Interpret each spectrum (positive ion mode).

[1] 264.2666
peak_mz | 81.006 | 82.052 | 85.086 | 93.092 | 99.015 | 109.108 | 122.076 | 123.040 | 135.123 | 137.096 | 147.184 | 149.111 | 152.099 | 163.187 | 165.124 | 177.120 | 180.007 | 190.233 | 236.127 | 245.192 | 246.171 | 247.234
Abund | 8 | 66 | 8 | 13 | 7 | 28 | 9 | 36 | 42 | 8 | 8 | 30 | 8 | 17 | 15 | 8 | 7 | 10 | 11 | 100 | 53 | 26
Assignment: Tentative composition C18H34N+. Another ion of the same compound would help confirm this. It comes off at 55.9 min.

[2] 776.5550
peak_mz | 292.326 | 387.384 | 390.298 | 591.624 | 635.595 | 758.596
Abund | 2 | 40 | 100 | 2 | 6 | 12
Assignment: Ion formula C45H79NO7P+; adduct and structure open. This scan alone may not settle the call. Estimated probability 0.96. It comes off at 55.9 min.
Peaks: 387.384: C24H51O3+; 390.298: C24H40NO3+

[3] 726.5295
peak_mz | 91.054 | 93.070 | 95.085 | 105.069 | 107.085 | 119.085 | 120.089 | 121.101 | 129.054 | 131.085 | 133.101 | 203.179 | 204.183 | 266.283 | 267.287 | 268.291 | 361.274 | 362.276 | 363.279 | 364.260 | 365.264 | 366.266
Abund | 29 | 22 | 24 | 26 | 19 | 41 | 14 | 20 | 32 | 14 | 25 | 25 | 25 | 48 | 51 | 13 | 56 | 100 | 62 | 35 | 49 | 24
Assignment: Tentative composition C41H75NO7P+. What was isolated is the M+2 isotope of that ion. Estimated probability 0.65. It comes off at 55.3 min.

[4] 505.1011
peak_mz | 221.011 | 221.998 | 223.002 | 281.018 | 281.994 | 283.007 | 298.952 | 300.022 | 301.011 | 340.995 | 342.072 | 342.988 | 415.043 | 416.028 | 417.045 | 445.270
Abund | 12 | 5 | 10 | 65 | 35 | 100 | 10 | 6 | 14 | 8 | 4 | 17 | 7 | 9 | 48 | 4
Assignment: Likely siloxane background ion. This scan alone may not settle the call. Estimated probability 0.93. It comes off at 55.7 min.

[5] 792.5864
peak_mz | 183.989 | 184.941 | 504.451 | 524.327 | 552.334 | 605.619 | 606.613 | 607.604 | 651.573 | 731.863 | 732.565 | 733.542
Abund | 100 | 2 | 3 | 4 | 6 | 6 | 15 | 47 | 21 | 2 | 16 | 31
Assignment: Tentative composition C46H83NO7P+. This scan alone may not settle the call. It comes off at 55.9 min.

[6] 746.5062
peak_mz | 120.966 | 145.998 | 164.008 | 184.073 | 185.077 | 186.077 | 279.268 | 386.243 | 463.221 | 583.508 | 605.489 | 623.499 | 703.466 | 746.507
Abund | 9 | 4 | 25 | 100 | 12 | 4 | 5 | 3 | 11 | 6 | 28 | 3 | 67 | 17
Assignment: Tentative composition C41H74NNaO7P+. This scan alone may not settle the call. Estimated probability 0.71. It comes off at 55.5 min.
Peaks: 164.008: C2H8NNaO4P+; 279.268: C19H35O+; 463.221: C23H37NaO6P+; 605.489: C39H66NaO3+; 703.466: C39H69NaO7P+ (loss of C2H5N); 746.507: C41H74NNaO7P+ precursor

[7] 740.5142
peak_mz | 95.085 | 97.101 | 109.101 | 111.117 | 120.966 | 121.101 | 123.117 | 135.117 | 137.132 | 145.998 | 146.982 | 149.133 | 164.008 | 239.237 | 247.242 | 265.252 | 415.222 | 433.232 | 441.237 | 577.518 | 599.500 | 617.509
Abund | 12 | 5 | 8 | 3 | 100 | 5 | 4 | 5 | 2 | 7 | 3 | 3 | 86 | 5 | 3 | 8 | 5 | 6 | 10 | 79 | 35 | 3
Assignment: Ion formula C39H76NNaO8P+; adduct and structure open. Estimated probability 0.93. It comes off at 56.2 min.
Peaks: 95.085: C7H11+; 97.101: C7H13+; 109.101: C8H13+; 121.101: C9H13+; 135.117: C10H15+; 145.998: C2H6NNaO3P+; 164.008: C2H8NNaO4P+; 239.237: C16H31O+; 265.252: C18H33O+; 415.222: C19H37NaO6P+; 433.232: C19H39NaO7P+; 441.237: C21H39NaO6P+; 599.500: C37H68NaO4+

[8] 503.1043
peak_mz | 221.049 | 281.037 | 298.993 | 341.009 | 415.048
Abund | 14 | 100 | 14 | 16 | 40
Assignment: Likely siloxane background ion. This scan alone may not settle the call. Estimated probability 0.93. It comes off at 55.6 min.

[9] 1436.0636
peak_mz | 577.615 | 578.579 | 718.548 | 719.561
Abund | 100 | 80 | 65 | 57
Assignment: Tentative composition C78H153N2O16P2+. Another ion of the same compound would help confirm this. Some main peaks are unassigned, so the spectrum may be mixed. It comes off at 56.1 min.

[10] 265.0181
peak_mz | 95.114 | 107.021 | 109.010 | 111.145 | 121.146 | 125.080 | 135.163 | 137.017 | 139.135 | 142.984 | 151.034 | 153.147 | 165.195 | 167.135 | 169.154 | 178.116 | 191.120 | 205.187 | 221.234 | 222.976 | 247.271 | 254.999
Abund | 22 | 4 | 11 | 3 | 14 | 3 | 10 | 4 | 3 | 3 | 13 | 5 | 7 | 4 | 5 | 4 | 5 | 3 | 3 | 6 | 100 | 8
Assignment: Likely inorganic or metal-containing ion. This scan alone may not settle the call. Estimated probability 0.78. It comes off at 55.7 min.

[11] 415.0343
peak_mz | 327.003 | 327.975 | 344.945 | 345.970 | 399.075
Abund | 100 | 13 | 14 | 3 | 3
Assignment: Likely inorganic or metal-containing ion. This scan alone may not settle the call. Estimated probability 0.78. It comes off at 55.6 min.

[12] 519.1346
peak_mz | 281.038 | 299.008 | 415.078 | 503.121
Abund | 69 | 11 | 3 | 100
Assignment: Likely siloxane background ion. This scan alone may not settle the call. Estimated probability 0.93. It comes off at 55.7 min.

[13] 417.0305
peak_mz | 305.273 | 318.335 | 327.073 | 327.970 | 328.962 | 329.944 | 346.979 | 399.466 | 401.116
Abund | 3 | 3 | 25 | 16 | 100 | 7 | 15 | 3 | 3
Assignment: Likely inorganic or metal-containing ion. This scan alone may not settle the call. Estimated probability 0.78. It comes off at 55.7 min.

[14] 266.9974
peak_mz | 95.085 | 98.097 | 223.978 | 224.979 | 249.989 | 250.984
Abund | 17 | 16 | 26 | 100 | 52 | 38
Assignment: Likely inorganic or metal-containing ion. Estimated probability 0.80. It comes off at 55.7 min.

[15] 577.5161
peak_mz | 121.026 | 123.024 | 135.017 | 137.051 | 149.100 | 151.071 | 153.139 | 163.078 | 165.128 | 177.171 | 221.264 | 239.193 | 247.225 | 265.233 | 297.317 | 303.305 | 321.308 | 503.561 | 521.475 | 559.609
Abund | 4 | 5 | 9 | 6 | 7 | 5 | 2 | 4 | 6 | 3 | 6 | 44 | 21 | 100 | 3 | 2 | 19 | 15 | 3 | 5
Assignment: Ion formula C37H69O4+; adduct and structure open. This scan alone may not settle the call. It comes off at 56.0 min.

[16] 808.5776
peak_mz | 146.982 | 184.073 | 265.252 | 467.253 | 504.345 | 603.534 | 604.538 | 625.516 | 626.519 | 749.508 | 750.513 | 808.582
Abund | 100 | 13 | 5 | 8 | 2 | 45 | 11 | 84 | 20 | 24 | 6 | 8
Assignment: Ion formula C44H84NNaO8P+; adduct and structure open. Estimated probability 0.95. It comes off at 55.8 min.
Peaks: 146.982: C2H5NaO4P+; 265.252: C18H33O+; 467.253: C23H41NaO6P+; 749.508: C41H75NaO8P+ (loss of C3H9N); 808.582: C44H84NNaO8P+ precursor

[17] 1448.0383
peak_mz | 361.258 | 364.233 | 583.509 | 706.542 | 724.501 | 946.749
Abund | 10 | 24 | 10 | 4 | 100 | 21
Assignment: Tentative composition C82H149N2O14P2+. Another ion of the same compound would help confirm this. Some main peaks are unassigned, so the spectrum may be mixed. It comes off at 55.3 min.

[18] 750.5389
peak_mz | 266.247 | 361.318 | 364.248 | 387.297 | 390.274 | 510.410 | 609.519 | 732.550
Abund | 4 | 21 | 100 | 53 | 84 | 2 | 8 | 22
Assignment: C43H77NO7P+; most likely C43H76NO7P as [M+H]+. No structure assigned. It comes off at 55.7 min.

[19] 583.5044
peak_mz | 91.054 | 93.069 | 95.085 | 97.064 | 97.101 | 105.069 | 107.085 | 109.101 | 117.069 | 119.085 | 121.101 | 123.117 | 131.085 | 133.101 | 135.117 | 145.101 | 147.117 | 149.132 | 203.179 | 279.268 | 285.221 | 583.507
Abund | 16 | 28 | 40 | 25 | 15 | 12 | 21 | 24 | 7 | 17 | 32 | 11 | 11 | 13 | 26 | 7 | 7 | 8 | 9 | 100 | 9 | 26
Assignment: Tentative composition C39H67O3+. Estimated probability 0.51. It comes off at 55.4 min.
Peaks: 91.054: C7H7+; 93.069: C7H9+; 95.085: C7H11+; 97.064: C6H9O+; 97.101: C7H13+; 105.069: C8H9+; 107.085: C8H11+; 109.101: C8H13+; 117.069: C9H9+; 119.085: C9H11+; 121.101: C9H13+; 123.117: C9H15+; 131.085: C10H11+; 133.101: C10H13+; 135.117: C10H15+; 145.101: C11H13+; 147.117: C11H15+; 149.132: C11H17+; 203.179: C15H23+; 279.268: C19H35O+; 285.221: C20H29O+; 583.507: C39H67O3+ precursor

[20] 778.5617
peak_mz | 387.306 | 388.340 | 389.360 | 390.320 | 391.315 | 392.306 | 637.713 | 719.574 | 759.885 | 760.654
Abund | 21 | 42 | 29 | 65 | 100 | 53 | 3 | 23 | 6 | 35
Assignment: Tentative composition C45H79NO7P+. What was isolated is the M+2 isotope of that ion. It comes off at 56.0 min.

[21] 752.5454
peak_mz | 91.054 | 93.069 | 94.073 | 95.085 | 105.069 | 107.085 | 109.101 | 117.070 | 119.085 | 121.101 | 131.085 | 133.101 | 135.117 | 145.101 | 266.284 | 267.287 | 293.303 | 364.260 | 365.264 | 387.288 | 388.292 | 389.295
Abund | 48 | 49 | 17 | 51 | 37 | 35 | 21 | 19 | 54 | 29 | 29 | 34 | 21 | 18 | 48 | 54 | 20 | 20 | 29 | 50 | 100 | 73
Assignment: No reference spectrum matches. No formula scored well. Small ions: 145.101 C11H13+, 135.117 C10H15+, 133.101 C10H13+, 131.085 C10H11+, 121.101 C9H13+, 119.085 C9H11+, 117.070 C9H9+, 109.101 C8H13+, 107.085 C8H11+, 105.069 C8H9+, 95.085 C7H11+, 93.069 C7H9+, 91.054 C7H7+. It comes off at 55.6 min.

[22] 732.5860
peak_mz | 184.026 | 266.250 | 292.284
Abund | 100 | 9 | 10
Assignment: Tentative composition C41H83NO7P+. This scan alone may not settle the call. Some main peaks are unassigned, so the spectrum may be mixed. It comes off at 55.8 min.

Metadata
Organism or sample type: Homo sapiens
Acquired on: LTQ Orbitrap Velos
Material: Calu-3 2B4 cells
Method: lipidomics, positive mode
Time: 18 hours
Treatment: MERS-CoV delta16 mutant infection
Project: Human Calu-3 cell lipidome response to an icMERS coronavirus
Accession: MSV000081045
